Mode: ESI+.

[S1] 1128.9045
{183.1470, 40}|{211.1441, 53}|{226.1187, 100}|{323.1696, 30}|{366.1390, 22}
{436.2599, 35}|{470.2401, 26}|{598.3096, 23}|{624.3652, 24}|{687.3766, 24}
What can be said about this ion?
Unknown. RT = 297 s

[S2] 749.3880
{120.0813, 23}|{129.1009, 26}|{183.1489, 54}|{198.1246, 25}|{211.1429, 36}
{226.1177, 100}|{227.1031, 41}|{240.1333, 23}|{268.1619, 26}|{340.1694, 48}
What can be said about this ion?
By mass alone: 120.0813 C8H10N+. Commonly read as 120.0813 (phenylalanine immonium), though other structures fit. RT = 281 s

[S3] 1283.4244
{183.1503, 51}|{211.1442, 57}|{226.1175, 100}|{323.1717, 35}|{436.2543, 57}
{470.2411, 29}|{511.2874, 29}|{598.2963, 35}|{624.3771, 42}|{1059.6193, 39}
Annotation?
Unknown. RT = 305 s

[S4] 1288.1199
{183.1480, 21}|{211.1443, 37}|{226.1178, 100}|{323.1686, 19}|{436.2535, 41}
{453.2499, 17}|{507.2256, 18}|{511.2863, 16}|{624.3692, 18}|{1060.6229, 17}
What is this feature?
No confident match or formula. RT = 307 s

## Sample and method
Organism: Homo sapiens
Mass spectrometer: maXis
Material: breast milk
Extract: methanol-water (4:1)
Clinical group: healthy
Method: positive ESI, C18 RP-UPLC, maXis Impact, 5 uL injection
